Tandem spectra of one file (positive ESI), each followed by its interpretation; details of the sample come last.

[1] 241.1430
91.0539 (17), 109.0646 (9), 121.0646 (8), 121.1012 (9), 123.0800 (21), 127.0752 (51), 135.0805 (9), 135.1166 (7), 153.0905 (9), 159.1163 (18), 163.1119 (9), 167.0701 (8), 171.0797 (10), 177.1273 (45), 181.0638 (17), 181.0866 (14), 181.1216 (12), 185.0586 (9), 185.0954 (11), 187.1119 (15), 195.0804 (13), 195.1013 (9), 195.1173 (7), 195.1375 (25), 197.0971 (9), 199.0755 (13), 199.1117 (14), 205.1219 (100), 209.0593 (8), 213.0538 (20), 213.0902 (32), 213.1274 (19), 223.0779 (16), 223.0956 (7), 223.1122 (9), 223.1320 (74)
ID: Likely formula C13H20O4 ([M+H]+, ion C13H21O4+). Elutes at 326 s.
Assigned peaks: 91.0539 C7H7+ | 109.0646 C7H9O+ | 121.0646 C8H9O+ | 121.1012 C9H13+ | 123.0800 C8H11O+ | 127.0752 C7H11O2+ | 135.0805 C9H11O+ | 135.1166 C10H15+ | 153.0905 C9H13O2+ (loss of C4H8O2) | 159.1163 C12H15+ (loss of CH6O4) | 163.1119 C11H15O+ (loss of C2H6O3) | 167.0701 C9H11O3+ (loss of C4H10O) | 171.0797 C12H11O+ (loss of CH10O3) | 177.1273 C12H17O+ (loss of CH2O2 + H2O) | 181.1216 C11H17O2+ (loss of C2H4O2) | 187.1119 C13H15O+ (loss of 3 H2O) | 195.1013 C11H15O3+ (loss of C2H6O) | 195.1375 C12H19O2+ (loss of CH2O2) | 205.1219 C13H17O2+ (loss of 2 H2O) | 223.1320 C13H19O3+ (loss of H2O)

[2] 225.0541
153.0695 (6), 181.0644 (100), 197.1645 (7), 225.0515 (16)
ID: Tentatively Diphenic acid, O=C(O)c1ccccc1-c1ccccc1C(=O)O (C14H10O4, [M+H-H2O]+). Elutes at 322 s.
Possible structures (probability): Diphenic acid, O=C(O)c1ccccc1-c1ccccc1C(=O)O as [M+H-H2O]+, p=59% | benzo[d][2]benzoxepine-5,7-dione, O=c1oc(=O)c2ccccc2c2ccccc12 as [M+H]+, p=4% | none of these, p=37%
Assigned peaks: 153.0695 C12H9+ (loss of C2O3) | 181.0644 C13H9O+ (loss of CO2) | 225.0515 precursor

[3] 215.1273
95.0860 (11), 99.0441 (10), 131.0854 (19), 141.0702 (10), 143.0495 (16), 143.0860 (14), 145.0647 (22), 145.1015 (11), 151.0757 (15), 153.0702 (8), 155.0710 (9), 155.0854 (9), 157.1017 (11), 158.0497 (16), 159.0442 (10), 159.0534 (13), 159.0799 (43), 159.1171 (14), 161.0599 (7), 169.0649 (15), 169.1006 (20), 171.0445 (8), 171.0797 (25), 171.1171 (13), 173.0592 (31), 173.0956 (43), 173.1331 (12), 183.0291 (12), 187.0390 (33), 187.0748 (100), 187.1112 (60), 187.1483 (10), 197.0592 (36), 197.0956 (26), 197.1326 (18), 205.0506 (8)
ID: Composition C11H19O4+; not identified further. Another ion of the same compound would help confirm this. Elutes at 297 s.

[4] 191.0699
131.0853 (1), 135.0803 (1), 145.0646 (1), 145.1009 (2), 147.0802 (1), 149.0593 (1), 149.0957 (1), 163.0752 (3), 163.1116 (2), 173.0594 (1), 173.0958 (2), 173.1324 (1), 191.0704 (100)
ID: Ion formula probably C11H11O3+. Elutes at 300 s.
Assigned peaks: 135.0803 C9H11O+ (loss of C2O2) | 145.0646 C10H9O+ (loss of CH2O2) | 147.0802 C10H11O+ (loss of CO2) | 149.0593 C9H9O2+ (loss of C2H2O) | 163.0752 C10H11O2+ (loss of CO) | 173.0594 C11H9O2+ (loss of H2O) | 191.0704 precursor

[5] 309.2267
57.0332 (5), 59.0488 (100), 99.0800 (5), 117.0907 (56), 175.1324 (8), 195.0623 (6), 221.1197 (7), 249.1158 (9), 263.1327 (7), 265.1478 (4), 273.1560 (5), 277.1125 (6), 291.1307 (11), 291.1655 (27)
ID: [M+H]+ of C15H32O6; probably PPG (5), CC(O)COC(C)COC(C)COC(C)COC(C)CO or a near isomer. Likely class: Organooxygen compounds. This scan alone may not settle the call. Elutes at 303 s.
Possible structures for C15H32O6 [M+H]+ (probability): PPG (5), CC(O)COC(C)COC(C)COC(C)COC(C)CO, p=39% | none of these, p=61%
Assigned peaks: 57.0332 C3H5O+ | 59.0488 C3H7O+ | 99.0800 C6H11O+ | 117.0907 C6H13O2+ | 175.1324 C9H19O3+

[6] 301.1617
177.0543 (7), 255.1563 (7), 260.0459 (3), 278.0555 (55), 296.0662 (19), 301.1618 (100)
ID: Composition C13H26NaO6+; not identified further. Another ion of the same compound would help confirm this. Elutes at 317 s.

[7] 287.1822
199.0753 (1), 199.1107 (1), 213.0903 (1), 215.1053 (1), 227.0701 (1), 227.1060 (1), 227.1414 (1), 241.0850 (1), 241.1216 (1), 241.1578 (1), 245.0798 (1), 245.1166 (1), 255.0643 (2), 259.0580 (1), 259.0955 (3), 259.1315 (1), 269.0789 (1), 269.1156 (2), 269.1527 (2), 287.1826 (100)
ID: Ion formula probably C13H28NaO5+. Another ion of the same compound would help confirm this. Elutes at 343 s.

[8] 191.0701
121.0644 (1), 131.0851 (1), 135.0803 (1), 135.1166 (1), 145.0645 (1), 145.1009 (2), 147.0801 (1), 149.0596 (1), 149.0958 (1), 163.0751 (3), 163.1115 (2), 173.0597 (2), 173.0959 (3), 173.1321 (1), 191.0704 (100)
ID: Ion formula probably C11H11O3+. Elutes at 327 s.
Assigned peaks: 121.0644 C8H9O+ (loss of C3H2O2) | 135.0803 C9H11O+ (loss of C2O2) | 145.0645 C10H9O+ (loss of CH2O2) | 147.0801 C10H11O+ (loss of CO2) | 149.0596 C9H9O2+ (loss of C2H2O) | 163.0751 C10H11O2+ (loss of CO) | 173.0597 C11H9O2+ (loss of H2O) | 191.0704 precursor

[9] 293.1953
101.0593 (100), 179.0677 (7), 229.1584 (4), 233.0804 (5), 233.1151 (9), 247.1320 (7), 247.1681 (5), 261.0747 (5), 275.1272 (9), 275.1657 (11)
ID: Ion formula probably C14H29O6+. This scan alone may not settle the call. Elutes at 339 s.
Assigned peaks: 101.0593 C5H9O2+

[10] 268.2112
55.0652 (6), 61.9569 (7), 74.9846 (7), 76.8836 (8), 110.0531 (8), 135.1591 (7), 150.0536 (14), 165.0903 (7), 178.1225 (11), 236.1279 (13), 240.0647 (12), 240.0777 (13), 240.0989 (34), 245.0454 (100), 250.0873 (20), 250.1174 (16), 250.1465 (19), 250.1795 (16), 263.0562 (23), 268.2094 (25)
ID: Ion formula probably C12H30NO5+. Another ion of the same compound would help confirm this. Elutes at 306 s.

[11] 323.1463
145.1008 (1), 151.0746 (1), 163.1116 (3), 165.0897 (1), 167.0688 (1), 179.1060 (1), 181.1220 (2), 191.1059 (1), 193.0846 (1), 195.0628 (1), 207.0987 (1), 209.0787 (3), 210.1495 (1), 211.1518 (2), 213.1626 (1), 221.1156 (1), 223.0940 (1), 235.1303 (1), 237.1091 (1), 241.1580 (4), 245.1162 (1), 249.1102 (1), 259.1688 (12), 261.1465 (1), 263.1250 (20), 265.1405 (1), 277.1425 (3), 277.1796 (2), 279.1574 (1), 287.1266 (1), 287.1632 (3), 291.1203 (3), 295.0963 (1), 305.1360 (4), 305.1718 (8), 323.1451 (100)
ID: Ion formula probably C15H24NaO6+. This scan alone may not settle the call. Elutes at 328 s.

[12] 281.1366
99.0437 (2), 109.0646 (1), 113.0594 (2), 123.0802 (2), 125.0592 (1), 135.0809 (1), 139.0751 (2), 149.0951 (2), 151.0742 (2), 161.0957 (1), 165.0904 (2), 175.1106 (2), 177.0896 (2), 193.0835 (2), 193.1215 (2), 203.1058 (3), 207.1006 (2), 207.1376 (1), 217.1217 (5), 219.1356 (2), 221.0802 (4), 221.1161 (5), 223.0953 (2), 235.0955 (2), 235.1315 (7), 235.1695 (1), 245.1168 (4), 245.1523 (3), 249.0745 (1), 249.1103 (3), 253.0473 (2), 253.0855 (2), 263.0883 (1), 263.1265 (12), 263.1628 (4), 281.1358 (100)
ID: Likely formula C15H20O5 ([M+H]+, ion C15H21O5+). Elutes at 294 s.
Assigned peaks: 99.0437 C5H7O2+ | 109.0646 C7H9O+ | 113.0594 C6H9O2+ | 123.0802 C8H11O+ | 125.0592 C7H9O2+ | 135.0809 C9H11O+ | 139.0751 C8H11O2+ | 149.0951 C10H13O+ | 151.0742 C9H11O2+ | 161.0957 C11H13O+ | 165.0904 C10H13O2+ | 175.1106 C12H15O+ | 177.0896 C11H13O2+ | 193.1215 C12H17O2+ (loss of C3H4O3) | 203.1058 C13H15O2+ (loss of C2H6O3) | 207.1006 C12H15O3+ (loss of C3H6O2) | 207.1376 C13H19O2+ (loss of C2H2O3) | 217.1217 C14H17O2+ (loss of CH2O2 + H2O) | 221.0802 C12H13O4+ (loss of C3H8O) | 221.1161 C13H17O3+ (loss of C2H4O2) | 223.0953 C12H15O4+ (loss of C3H6O) | 235.0955 C13H15O4+ (loss of C2H6O) | 235.1315 C14H19O3+ (loss of CH2O2) | 245.1168 C15H17O3+ (loss of 2 H2O) | 249.1103 C14H17O4+ (loss of CH4O) | 263.1265 C15H19O4+ (loss of H2O) | 281.1358 precursor

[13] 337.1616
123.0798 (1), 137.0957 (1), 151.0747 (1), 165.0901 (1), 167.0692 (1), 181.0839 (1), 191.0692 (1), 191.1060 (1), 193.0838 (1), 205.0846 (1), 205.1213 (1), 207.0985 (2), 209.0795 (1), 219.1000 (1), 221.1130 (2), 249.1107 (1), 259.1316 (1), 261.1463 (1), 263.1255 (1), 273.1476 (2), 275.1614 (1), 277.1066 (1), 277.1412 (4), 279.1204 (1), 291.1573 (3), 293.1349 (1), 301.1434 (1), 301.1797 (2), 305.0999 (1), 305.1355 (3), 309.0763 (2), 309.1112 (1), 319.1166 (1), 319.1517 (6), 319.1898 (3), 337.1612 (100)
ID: Ion formula probably C16H26NaO6+. This scan alone may not settle the call. Elutes at 341 s.

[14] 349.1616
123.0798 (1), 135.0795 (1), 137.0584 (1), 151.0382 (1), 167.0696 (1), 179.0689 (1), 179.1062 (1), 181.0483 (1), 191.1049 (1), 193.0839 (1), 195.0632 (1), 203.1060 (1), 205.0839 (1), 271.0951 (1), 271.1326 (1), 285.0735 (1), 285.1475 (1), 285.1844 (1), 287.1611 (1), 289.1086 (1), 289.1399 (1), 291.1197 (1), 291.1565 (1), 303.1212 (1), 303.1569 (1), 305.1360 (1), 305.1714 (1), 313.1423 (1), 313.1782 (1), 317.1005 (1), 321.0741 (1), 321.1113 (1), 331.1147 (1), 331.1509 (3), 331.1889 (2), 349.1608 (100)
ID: Ion formula probably C17H26NaO6+. Elutes at 331 s.

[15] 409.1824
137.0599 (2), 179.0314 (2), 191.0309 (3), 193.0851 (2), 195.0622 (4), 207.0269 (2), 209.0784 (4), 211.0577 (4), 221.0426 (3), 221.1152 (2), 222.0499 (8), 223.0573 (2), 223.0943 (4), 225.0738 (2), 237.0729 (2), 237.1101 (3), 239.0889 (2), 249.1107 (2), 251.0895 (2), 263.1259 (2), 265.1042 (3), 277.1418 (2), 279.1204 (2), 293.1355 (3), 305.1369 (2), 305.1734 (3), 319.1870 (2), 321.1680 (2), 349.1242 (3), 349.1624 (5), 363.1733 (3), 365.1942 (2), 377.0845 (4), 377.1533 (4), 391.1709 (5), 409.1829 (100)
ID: Likely formula C19H30O8 ([M+Na]+, ion C19H30NaO8+). Elutes at 341 s.
Assigned peaks: 137.0599 C8H9O2+ | 179.0314 C7H8NaO4+ | 191.0309 C8H8NaO4+ | 193.0851 C11H13O3+ | 195.0622 C8H12NaO4+ | 209.0784 C9H14NaO4+ | 211.0577 C8H12NaO5+ | 222.0499 C9H11NaO5+• | 223.0573 C9H12NaO5+ | 223.0943 C10H16NaO4+ | 237.0729 C10H14NaO5+ | 239.0889 C10H16NaO5+ | 249.1107 C14H17O4+ | 265.1042 C12H18NaO5+ | 277.1418 C16H21O4+ | 293.1355 C14H22NaO5+ | 305.1369 C17H21O5+ | 305.1734 C18H25O4+ | 319.1870 C17H28NaO4+ (loss of C2H2O4) | 321.1680 C18H25O5+ (loss of CH5NaO3) | 349.1242 C16H22NaO7+ (loss of C3H8O) | 349.1624 C19H25O6+ (loss of H5NaO2) | 391.1709 C19H28NaO7+ (loss of H2O) | 409.1829 precursor

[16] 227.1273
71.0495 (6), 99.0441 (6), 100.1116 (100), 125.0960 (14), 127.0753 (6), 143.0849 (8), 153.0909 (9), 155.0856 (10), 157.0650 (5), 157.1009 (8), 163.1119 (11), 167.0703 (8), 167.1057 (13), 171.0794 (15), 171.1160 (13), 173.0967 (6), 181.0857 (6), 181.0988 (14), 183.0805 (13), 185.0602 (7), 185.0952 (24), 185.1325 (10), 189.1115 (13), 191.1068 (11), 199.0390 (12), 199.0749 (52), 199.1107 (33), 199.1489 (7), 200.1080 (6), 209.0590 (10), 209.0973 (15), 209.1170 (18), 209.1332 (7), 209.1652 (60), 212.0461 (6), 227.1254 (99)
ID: Composition C12H19O4+; not identified further. This scan alone may not settle the call. Elutes at 340 s.

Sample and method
Source given for the study: environmental samples
MS platform: LTQ Orbitrap Elite
Material: sea spray aerosol on filter
Study: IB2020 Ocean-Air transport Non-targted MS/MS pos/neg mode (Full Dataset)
